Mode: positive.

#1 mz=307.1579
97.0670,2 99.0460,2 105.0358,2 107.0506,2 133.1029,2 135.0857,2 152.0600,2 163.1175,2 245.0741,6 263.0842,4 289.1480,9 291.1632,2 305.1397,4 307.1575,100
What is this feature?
Tentative composition C17H23O5+. This scan alone may not settle the call. Retention 3.6 min.

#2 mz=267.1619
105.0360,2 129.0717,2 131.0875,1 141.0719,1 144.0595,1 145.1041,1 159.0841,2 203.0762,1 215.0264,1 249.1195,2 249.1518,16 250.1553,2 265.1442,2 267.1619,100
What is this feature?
Tentative composition C15H23O4+. This scan alone may not settle the call. Retention 3.3 min.

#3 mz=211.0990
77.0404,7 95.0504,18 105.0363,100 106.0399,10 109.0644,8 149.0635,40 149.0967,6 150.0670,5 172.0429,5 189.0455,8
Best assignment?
Composition C11H15O4+; not identified further. This scan alone may not settle the call. Some main peaks are unassigned, so the spectrum may be mixed. Retention 3.5 min.

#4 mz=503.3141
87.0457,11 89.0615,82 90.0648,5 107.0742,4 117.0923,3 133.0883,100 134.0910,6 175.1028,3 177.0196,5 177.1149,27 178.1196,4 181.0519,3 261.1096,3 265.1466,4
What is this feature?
Fragments with one fitting formula: 89.0615 C4H9O2+, 87.0457 C4H7O2+. Often a marker: 89.0615 (polyethylene glycol unit); isomers are possible. Retention 3.2 min.

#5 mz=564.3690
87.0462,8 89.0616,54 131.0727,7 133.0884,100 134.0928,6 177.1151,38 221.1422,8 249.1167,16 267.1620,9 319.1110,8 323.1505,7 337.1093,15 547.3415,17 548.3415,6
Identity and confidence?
Losses from the precursor: NH3 to 547.3415. Fragments with one fitting formula: 89.0616 C4H9O2+. Often a marker: 89.0616 (polyethylene glycol unit); isomers are possible. Retention 3.3 min.

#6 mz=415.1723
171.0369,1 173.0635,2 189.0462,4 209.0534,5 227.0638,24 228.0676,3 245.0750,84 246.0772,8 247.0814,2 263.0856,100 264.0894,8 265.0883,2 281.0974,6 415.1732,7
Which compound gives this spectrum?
Tentative formulas, best first: C19H31N2O4S2+ (100% of fragment height). Retention 3.5 min.

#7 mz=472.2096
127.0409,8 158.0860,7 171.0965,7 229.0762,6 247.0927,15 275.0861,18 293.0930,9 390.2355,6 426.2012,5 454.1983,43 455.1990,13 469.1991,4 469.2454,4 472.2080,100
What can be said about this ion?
Losses from the precursor: H2O to 454.1983, CH2O2 to 426.2012. Retention 3.3 min.

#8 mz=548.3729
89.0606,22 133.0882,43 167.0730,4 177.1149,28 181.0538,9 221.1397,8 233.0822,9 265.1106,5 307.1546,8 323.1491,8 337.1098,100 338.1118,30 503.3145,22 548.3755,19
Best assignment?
Losses from the precursor: C2H7N to 503.3145. Fragments with one fitting formula: 89.0606 C4H9O2+. Often a marker: 89.0606 (polyethylene glycol unit); isomers are possible. Retention 3.2 min.

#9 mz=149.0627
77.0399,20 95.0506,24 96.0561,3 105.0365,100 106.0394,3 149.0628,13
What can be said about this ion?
Tentative formulas, best first: C6H13O2S+ (92% of fragment height). Retention 3.3 min.

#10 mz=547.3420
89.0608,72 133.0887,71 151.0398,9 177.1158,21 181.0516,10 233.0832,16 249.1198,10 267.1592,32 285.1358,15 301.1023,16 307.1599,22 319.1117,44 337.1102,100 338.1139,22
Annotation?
Tentative formulas, best first: C27H51N2O7S+ (94% of fragment height). Fragments with one fitting formula: 89.0608 C4H9O2+. Often a marker: 89.0608 (polyethylene glycol unit); isomers are possible. Retention 3.3 min.

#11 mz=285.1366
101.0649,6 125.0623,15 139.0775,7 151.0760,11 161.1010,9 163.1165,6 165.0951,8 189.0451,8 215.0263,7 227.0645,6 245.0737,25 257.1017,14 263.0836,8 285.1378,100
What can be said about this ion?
Losses from the precursor: C6H10O4 to 139.0775. Retention 3.4 min.

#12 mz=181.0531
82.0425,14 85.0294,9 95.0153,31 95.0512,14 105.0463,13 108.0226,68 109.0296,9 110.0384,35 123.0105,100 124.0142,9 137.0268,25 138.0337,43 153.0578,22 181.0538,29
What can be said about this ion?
Probably not a sample metabolite as such: calcium adduct ion, CaC6H11N3O+. Retention 3.3 min.

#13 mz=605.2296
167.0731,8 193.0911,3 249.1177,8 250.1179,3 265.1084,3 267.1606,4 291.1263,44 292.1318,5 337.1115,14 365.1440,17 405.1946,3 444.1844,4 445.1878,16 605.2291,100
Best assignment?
Tentative composition C28H38NaO13+. Retention 3.2 min.
Structure candidates for C28H38O13 [M+Na]+, most likely first: Lyoniresinol 9'-glucoside, COc1cc(C2c3c(cc(OC)c(O)c3OC)CC(CO)C2COC2OC(CO)C(O)C(O)C2O)cc(OC)c1O 20%; other 80%

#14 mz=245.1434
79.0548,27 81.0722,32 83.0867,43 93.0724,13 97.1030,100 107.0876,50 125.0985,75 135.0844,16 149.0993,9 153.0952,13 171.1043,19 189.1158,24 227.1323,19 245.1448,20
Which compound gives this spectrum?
Losses from the precursor: H2O to 227.1323. Fragments with one fitting formula: 107.0876 C8H11+, 97.1030 C7H13+, 83.0867 C6H11+. Retention 3.4 min.

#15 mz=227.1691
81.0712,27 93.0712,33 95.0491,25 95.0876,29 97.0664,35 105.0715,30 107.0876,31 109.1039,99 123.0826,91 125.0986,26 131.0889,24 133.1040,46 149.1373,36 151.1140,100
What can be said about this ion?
Unassigned. Retention 3.4 min.

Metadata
Species: Homo sapiens
Acquired on: maXis
Study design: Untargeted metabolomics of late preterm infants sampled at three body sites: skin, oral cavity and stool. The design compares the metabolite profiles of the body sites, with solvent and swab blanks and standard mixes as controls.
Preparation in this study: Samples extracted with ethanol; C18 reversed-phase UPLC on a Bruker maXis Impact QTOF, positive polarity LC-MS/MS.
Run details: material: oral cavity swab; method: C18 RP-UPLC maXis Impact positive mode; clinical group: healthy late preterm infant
